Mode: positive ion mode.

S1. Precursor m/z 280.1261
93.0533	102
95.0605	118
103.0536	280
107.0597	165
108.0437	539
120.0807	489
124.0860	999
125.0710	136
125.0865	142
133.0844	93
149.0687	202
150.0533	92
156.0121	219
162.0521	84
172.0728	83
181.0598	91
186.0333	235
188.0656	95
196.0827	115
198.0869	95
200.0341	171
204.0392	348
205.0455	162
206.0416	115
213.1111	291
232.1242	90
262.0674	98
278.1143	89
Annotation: Low-mass fragments fit 125.0710 C6H9N2O+, 124.0860 C6H10N3+, 120.0807 C8H10N+, 107.0597 C6H7N2+, 95.0605 C5H7N2+. tR 3.1 min.

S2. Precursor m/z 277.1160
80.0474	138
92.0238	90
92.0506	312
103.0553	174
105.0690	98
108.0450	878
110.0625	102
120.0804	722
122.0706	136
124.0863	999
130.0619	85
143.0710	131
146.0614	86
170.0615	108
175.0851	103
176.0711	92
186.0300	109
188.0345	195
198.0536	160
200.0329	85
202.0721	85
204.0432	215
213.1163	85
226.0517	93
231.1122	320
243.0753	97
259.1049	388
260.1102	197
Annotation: Precursor loses CH2O2 to 231.1122. Low-mass fragments fit 124.0863 C6H10N3+, 122.0706 C6H8N3+, 120.0804 C8H10N+, 105.0690 C8H9+, 92.0238 C4H2N3+. tR 3.1 min.

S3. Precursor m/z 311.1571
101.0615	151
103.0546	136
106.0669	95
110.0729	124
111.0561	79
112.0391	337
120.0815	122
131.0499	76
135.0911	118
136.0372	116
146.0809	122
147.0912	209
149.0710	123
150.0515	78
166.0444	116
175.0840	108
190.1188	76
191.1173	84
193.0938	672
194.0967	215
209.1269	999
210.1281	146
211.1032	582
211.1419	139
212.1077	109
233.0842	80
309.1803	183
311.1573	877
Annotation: Low-mass fragments fit 147.0912 C9H11N2+, 146.0809 C6H12NO3+, 135.0911 C8H11N2+, 112.0391 C5H6NO2+. tR 3.1 min.

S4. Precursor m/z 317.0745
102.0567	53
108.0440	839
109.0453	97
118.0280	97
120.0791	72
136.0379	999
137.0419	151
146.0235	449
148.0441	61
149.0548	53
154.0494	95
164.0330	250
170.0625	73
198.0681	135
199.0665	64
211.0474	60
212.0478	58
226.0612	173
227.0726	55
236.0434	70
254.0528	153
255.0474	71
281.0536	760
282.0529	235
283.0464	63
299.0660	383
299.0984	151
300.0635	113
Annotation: Ion C15H13N2O6+, likely [M+H]+ of C15H12N2O6; structure open. tR 3.1 min.

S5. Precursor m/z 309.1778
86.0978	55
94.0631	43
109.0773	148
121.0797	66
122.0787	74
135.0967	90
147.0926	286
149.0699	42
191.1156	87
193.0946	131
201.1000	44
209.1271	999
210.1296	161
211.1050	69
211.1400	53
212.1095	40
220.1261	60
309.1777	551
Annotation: Ranked ion formulas (unconfirmed): C16H25N2O4+, score 0.44. tR 3.1 min.

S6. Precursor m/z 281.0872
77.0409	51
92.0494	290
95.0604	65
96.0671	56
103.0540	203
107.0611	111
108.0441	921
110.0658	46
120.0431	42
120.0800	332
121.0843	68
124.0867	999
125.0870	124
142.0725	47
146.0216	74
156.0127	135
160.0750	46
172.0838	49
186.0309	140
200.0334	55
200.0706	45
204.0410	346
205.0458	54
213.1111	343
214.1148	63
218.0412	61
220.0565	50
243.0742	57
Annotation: Low-mass fragments fit 124.0867 C6H10N3+, 120.0800 C8H10N+, 108.0441 C6H6NO+, 95.0604 C5H7N2+, 92.0494 C6H6N+. tR 3.2 min.

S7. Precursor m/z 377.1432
91.0546	69	C7H7+
104.0476	81
108.0458	80
120.0799	190	C8H10N+
129.1077	71
141.0992	89
146.0201	95	C3H4N3O4+
162.0516	71
162.1279	63	C11H16N+
164.0313	207
172.0845	300
175.0838	93
175.1190	100	C6H15N4O2+
178.0852	77	C10H12NO2+
198.0673	78
200.0759	76
212.1107	63
214.0874	65
216.0736	67
217.0764	111	C15H9N2+
218.0866	100
243.0867	999	C12H11N4O2+
244.0857	212	C16H10N3+
255.1052	86
272.0984	74
294.0678	67
296.0586	63
377.1413	181	C17H21N4O6+ precursor
Annotation: [M+H]+ of C17H20N4O6; best candidate, uncertain: Riboflavin, Cc1cc2nc3c(=O)[nH]c(=O)nc-3n(CC(O)C(O)C(O)CO)c2cc1C. Likely class: Pteridines and derivatives. Estimated probability 0.63. tR 3.2 min.
Chance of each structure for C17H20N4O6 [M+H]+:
Riboflavin, Cc1cc2nc3c(=O)[nH]c(=O)nc-3n(CC(O)C(O)C(O)CO)c2cc1C (63%)
Cc1cc2nc(-c3nnco3)c(=O)n(CC(O)C(O)C(O)CO)c2cc1C (7%)
Cc1cc2nc3[nH]c(=O)n(CC(O)C(O)C(O)CO)c(=O)c3nc2cc1C (7%)
Cc1cccc2c1nc1c(=O)n(C)c(=O)nc-1n2CC(O)C(O)C(O)CO (5%)
Cc1cc2nc3c(=O)n(O)c(=O)nc-3n(CC(O)C(O)CCO)c2cc1C (in silico) (3%)
other (15%)

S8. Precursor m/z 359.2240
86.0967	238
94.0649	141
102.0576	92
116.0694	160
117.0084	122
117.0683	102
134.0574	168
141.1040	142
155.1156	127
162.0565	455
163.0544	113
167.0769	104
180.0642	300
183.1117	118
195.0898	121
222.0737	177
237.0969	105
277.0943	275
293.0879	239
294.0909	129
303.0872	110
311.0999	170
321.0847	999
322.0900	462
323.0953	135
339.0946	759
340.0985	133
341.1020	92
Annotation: Low-mass fragments fit 94.0649 C6H8N+, 86.0967 C5H12N+. tR 3.2 min.

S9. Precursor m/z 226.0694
76.0283	51
91.0527	102
92.0500	248	C6H6N+
106.0297	47
107.0383	148
107.0848	41	C8H11+
110.0596	65	C6H8NO+
113.0360	42
116.0477	77
120.0432	999	C7H6NO+
123.0579	70
135.0303	209	C7H5NO2+•
136.0330	53
146.0868	42
148.0376	462
149.0374	42
150.0853	42
152.0342	43	C7H6NO3+ loss of C3H6O2
153.0414	197	C7H7NO3+•
158.0950	41
166.0459	186
169.0797	95
179.0919	52
181.1148	52
182.0814	52	C9H12NO3+ loss of CO2
Annotation: Best ion formula, uncertain: C10H12NO5+. This spectrum alone may not be enough to confirm it. Estimated probability 0.71. tR 3.2 min.
Chance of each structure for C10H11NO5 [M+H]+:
O=C(O)CCNc1cc(C(=O)O)ccc1O (in silico) (11%)
other (89%)

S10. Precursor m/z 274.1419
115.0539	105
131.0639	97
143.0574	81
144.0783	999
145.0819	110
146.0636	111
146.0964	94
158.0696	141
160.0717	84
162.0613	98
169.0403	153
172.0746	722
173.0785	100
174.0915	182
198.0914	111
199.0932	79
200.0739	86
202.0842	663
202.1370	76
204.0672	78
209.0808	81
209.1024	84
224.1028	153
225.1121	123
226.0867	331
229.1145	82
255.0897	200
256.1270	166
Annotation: Ion C16H20NO3+, likely [M+H]+ of C16H19NO3; structure open. tR 3.3 min.

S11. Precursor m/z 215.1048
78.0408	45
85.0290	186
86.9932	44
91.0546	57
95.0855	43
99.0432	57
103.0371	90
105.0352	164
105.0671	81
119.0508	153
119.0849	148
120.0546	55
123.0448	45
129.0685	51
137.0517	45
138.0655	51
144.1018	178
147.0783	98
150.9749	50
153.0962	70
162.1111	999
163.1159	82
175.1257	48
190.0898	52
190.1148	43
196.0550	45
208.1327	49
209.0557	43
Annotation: Low-mass fragments fit 119.0849 C9H11+, 91.0546 C7H7+. tR 3.3 min.

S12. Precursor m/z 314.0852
92.0498	144	C6H6N+
120.0439	384	C7H6NO+
148.0380	999	C8H6NO2+
149.0419	128
166.0496	819	C8H8NO3+
167.0493	48	C12H7O+
Annotation: Best ion formula, uncertain: C13H16NO8+. This scan alone may not settle the call. Estimated probability 0.78. tR 3.3 min.

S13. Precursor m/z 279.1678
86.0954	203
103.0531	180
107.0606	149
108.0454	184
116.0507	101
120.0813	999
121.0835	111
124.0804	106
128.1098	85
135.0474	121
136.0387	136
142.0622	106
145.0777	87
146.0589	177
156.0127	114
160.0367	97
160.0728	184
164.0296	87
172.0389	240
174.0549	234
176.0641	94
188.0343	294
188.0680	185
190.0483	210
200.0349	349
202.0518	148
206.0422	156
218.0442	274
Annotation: Ion formula C15H23N2O3+; adduct and structure open. This scan alone may not settle the call. Some main peaks are unassigned, so the spectrum may be mixed. tR 3.3 min.

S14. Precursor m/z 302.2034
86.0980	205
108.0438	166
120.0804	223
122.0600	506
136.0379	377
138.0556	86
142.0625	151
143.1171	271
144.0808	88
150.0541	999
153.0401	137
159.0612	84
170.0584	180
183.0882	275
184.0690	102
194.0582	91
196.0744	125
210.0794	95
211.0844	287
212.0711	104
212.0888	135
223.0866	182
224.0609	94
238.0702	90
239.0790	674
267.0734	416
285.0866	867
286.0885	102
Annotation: Unknown. tR 3.4 min.

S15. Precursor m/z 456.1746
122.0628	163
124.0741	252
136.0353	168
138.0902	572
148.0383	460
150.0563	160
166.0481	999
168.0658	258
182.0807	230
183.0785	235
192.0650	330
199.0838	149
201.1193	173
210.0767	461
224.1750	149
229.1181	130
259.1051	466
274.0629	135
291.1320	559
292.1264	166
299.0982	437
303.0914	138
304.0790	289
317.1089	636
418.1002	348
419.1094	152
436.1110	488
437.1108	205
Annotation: Unassigned. tR 3.4 min.

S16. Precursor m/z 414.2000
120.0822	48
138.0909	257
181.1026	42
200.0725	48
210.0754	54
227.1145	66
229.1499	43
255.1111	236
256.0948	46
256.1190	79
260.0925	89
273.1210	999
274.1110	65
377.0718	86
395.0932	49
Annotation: Best ion formula, uncertain: C22H28N3O5+. tR 3.4 min.

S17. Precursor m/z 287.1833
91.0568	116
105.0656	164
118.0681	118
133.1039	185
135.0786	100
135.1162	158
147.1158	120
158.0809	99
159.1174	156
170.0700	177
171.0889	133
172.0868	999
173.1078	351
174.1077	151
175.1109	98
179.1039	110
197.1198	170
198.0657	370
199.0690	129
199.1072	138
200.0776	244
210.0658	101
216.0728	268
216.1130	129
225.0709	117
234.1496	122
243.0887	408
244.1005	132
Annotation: Best ion formula, uncertain: C15H27O5+. Some main peaks are unassigned, so the spectrum may be mixed. tR 3.4 min.

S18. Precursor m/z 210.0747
80.0498	336	C5H6N+
81.0518	45
91.0546	61	C7H7+
108.0440	999	C6H6NO+
109.0300	44
109.0472	70
110.0590	63	C6H8NO+
136.0387	473	C7H6NO2+ loss of C3H6O2
164.0700	54	C9H10NO2+ loss of CH2O2
192.0641	90	C10H10NO3+ loss of H2O
Annotation: [M+H]+ of C10H11NO4; best candidate, uncertain: 2-hydroxy-5-(propanoylamino)benzoic acid, CCC(=O)Nc1ccc(O)c(C(=O)O)c1. Likely class: Benzene and substituted derivatives. Estimated probability 0.61. tR 3.4 min.
Chance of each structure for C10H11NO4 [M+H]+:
2-hydroxy-5-(propanoylamino)benzoic acid, CCC(=O)Nc1ccc(O)c(C(=O)O)c1 (61%)
other (39%)

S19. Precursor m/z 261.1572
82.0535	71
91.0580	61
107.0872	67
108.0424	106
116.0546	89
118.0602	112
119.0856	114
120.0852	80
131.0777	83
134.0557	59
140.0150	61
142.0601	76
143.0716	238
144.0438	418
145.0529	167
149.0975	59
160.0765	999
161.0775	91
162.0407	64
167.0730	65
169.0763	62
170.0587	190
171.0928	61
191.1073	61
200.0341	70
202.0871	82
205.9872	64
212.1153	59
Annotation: Low-mass fragments fit 119.0856 C9H11+. tR 3.4 min.

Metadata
Listed for the study as a whole: Homo sapiens, Bacteria
MS platform: Orbitrap Fusion
Preparation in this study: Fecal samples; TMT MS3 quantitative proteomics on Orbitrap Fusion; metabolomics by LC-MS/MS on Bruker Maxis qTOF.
Study: UC Severity Multiomics MSV000082094
